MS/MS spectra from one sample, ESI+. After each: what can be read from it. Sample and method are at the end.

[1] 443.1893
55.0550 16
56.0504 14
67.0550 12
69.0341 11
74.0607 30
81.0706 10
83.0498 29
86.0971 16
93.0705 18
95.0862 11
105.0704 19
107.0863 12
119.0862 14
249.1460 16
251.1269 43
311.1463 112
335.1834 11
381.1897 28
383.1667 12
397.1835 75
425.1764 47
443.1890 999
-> Small ions: 119.0862 C9H11+, 107.0863 C8H11+, 105.0704 C8H9+, 95.0862 C7H11+, 93.0705 C7H9+, 86.0971 C5H12N+, 83.0498 C5H7O+, 81.0706 C6H9+, 74.0607 C3H8NO+, 69.0341 C4H5O+. No confident formula. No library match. Energy setting: 27.5.

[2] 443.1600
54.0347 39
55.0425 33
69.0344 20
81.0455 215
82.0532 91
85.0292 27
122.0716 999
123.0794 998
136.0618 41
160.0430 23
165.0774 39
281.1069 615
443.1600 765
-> Best ion formula, uncertain: C18H27N4O7S+. Energy setting: 27.5.
Peak formulas, by exact mass: 443.1600 = C18H27N4O7S+ (precursor); 281.1069 = C12H17N4O2S+; 136.0618 = C4H10NO4+; 123.0794 = C6H9N3+•; 122.0716 = C6H8N3+; 81.0455 = C4H5N2+
Chance of each structure for C18H26N4O7S [M+H]+: Cc1ncc(Cn2c(C)c(CCOC3OC(CO)C(O)C(O)C3O)sc2=O)c(N)n1 (in silico) (0.17); none of these (0.83)

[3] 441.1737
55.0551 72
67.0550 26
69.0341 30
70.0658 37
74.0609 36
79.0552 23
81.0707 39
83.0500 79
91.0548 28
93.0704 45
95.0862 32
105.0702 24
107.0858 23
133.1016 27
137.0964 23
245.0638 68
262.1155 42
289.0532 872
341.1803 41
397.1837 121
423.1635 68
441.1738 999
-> Mass differences fit CO2 to 397.1837. Small ions: 93.0704 C7H9+. No confident formula. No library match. Energy setting: 27.5.

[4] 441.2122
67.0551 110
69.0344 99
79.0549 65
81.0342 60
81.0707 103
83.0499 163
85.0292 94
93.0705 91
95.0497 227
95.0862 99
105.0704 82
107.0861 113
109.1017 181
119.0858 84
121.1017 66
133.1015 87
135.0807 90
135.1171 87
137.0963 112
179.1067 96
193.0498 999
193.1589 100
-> Best ion formula, uncertain: C22H33O9+. Energy setting: 27.5.
Peak formulas, by exact mass: 193.1589 = C13H21O+; 193.0498 = C10H9O4+; 179.1067 = C11H15O2+; 137.0963 = C9H13O+; 135.1171 = C10H15+; 135.0807 = C9H11O+; 133.1015 = C10H13+; 121.1017 = C9H13+; 119.0858 = C9H11+; 109.1017 = C8H13+; 107.0861 = C8H11+; 105.0704 = C8H9+; 95.0862 = C7H11+; 95.0497 = C6H7O+; 93.0705 = C7H9+; 85.0292 = C4H5O2+; 83.0499 = C5H7O+; 81.0707 = C6H9+; 81.0342 = C5H5O+; 79.0549 = C6H7+; 69.0344 = C4H5O+; 67.0551 = C5H7+

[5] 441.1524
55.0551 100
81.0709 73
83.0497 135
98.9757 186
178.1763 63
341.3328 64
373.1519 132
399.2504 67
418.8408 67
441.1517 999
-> Best ion formula, uncertain: C22H26NaO8+. Energy setting: 27.5.

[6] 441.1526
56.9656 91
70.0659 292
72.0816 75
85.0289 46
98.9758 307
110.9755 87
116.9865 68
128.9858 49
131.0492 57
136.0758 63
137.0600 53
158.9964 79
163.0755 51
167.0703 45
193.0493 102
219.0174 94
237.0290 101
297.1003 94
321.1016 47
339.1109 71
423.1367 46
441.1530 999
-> Small ions: 136.0758 C8H10NO+, 131.0492 C9H7O+, 85.0289 C4H5O2+. Often a marker: 136.0758 (tyrosine immonium); isomers are possible. No confident formula. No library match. Energy setting: 27.5.

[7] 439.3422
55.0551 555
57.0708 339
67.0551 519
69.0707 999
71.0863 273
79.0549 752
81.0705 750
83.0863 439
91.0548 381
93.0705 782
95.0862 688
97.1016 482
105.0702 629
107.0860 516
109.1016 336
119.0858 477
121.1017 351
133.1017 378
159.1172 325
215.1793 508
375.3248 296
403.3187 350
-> Ion C26H47O5+, likely [M+H]+ of C26H46O5; structure open. Energy setting: 27.5.
Peak formulas, by exact mass: 215.1793 = C16H23+; 159.1172 = C12H15+; 133.1017 = C10H13+; 121.1017 = C9H13+; 119.0858 = C9H11+; 109.1016 = C8H13+; 107.0860 = C8H11+; 105.0702 = C8H9+; 97.1016 = C7H13+; 95.0862 = C7H11+; 93.0705 = C7H9+; 91.0548 = C7H7+; 83.0863 = C6H11+; 81.0705 = C6H9+; 79.0549 = C6H7+; 71.0863 = C5H11+; 69.0707 = C5H9+; 67.0551 = C5H7+; 57.0708 = C4H9+; 55.0551 = C4H7+

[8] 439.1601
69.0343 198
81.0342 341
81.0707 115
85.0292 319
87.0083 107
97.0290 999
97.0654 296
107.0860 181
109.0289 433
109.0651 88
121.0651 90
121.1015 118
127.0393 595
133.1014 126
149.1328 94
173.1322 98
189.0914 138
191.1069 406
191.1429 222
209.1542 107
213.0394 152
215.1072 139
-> Ion C21H27O10+, likely [M+H]+ of C21H26O10; structure open. Energy setting: 27.5.
Peak formulas, by exact mass: 215.1072 = C14H15O2+; 213.0394 = C9H9O6+; 209.1542 = C13H21O2+; 191.1429 = C13H19O+; 191.1069 = C12H15O2+; 189.0914 = C12H13O2+; 173.1322 = C13H17+; 149.1328 = C11H17+; 133.1014 = C10H13+; 127.0393 = C6H7O3+; 121.1015 = C9H13+; 121.0651 = C8H9O+; 109.0651 = C7H9O+; 109.0289 = C6H5O2+; 107.0860 = C8H11+; 97.0654 = C6H9O+; 97.0290 = C5H5O2+; 87.0083 = C3H3O3+; 85.0292 = C4H5O2+; 81.0707 = C6H9+; 81.0342 = C5H5O+; 69.0343 = C4H5O+

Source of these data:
Source given for the study: Helianthus annuus
MS platform: Q Exactive
Project: Reference metabolome of Helianthus annuus, several tissues, redundant spectra removed
